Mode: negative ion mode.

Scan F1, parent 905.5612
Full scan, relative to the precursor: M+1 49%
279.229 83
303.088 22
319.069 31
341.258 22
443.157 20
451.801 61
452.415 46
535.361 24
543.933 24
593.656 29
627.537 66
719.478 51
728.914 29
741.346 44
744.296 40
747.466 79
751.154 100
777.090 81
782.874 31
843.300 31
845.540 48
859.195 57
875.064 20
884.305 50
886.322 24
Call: Best ion formula, uncertain: C42H87N2O14P2-. This ion alone may not settle the call. Much of the strong signal is not assigned to this ion. Observed at 83.4 min. CE 35.

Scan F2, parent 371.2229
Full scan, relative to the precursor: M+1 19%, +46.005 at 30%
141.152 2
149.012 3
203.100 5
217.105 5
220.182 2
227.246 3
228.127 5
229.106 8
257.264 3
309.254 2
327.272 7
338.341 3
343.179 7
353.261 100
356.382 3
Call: Best ion formula, uncertain: C23H31O4-. A better scan would help confirm this. Much of the strong signal is not assigned to this ion. Observed at 83.1 min. CE 35.

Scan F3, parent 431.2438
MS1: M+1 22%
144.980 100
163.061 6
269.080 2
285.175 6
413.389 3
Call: Best ion formula, uncertain: C25H35O6-. This ion alone may not settle the call. Much of the strong signal is not assigned to this ion. Observed at 83.5 min. CE 35.

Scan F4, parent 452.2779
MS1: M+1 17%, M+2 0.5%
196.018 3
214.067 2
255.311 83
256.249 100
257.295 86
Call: Best ion formula, uncertain: C21H43NO7P-. Observed at 83.4 min. CE 35.

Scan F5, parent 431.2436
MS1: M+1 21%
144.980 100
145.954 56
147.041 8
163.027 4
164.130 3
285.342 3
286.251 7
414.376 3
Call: Best ion formula, uncertain: C25H35O6-. This ion alone may not settle the call. Much of the strong signal is not assigned to this ion. Observed at 83.3 min. CE 35.

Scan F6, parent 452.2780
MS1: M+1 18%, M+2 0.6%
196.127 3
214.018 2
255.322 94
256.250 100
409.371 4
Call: Ion formula C21H43NO7P-; adduct and structure open. A better scan would help confirm this. Observed at 83.3 min. CE 35.

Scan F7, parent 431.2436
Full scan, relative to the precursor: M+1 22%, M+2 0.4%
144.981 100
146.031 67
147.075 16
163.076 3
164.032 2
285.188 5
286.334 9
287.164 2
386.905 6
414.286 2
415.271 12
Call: Best ion formula, uncertain: C25H35O6-. This ion alone may not settle the call. Much of the strong signal is not assigned to this ion. Observed at 83.4 min. CE 35.

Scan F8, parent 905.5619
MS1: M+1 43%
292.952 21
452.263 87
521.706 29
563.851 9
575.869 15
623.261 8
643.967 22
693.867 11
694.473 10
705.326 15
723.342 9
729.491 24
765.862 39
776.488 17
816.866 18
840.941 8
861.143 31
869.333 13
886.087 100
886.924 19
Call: Best ion formula, uncertain: C42H87N2O14P2-. This ion alone may not settle the call. Much of the strong signal is not assigned to this ion. Observed at 83.5 min. CE 35.

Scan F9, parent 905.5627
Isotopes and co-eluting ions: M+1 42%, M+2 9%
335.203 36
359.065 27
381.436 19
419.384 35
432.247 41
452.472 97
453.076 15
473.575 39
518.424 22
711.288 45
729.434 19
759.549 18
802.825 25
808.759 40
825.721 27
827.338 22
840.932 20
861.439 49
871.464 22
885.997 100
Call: Ion formula C42H87N2O14P2-; adduct and structure open. This ion alone may not settle the call. Much of the strong signal is not assigned to this ion. Observed at 83.4 min. CE 35.

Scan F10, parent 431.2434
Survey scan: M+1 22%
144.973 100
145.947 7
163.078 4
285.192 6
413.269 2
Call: Best ion formula, uncertain: C25H35O6-. This ion alone may not settle the call. Much of the strong signal is not assigned to this ion. Observed at 83.2 min. CE 35.

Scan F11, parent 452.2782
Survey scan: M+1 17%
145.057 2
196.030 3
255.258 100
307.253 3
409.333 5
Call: Likely the lipid LPE 16:0 (C21H44NO7P, [M-H]-). A better scan would help confirm this. (p = 0.70). Observed at 83.3 min. CE 35.

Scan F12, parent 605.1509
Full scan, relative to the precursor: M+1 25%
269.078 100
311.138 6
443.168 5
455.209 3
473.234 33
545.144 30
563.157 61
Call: Best ion formula, uncertain: C28H29O15-. A better scan would help confirm this. Much of the strong signal is not assigned to this ion. Observed at 83.4 min. CE 35.

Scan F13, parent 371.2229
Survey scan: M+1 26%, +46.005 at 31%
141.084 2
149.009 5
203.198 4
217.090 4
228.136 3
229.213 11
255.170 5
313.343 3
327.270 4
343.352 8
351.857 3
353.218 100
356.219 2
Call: C23H31O4-; most likely C23H32O4 as [M-H]-. No structure assigned. Much of the strong signal is not assigned to this ion. Observed at 83.2 min. CE 35.

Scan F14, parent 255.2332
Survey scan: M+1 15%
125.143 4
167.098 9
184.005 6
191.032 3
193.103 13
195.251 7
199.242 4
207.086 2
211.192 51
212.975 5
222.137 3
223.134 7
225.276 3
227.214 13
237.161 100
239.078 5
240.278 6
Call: Best ion formula, uncertain: C16H31O2-. Much of the strong signal is not assigned to this ion. Observed at 83.4 min. CE 35.

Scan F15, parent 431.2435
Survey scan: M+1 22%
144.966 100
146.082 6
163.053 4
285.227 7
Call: Best ion formula, uncertain: C25H35O6-. This ion alone may not settle the call. Much of the strong signal is not assigned to this ion. Observed at 83.2 min. CE 35.

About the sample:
Listed for the study as a whole: Petroselinum crispum, blank sample
Mass spectrometer: LTQ-FT (Thermo Fisher Scientific)
Sample: cultivar: Paramount; treatment: greenhouse grown, 34S labeled; tissue: shoot
Dataset: LC-MS analysis of parsley
Accession: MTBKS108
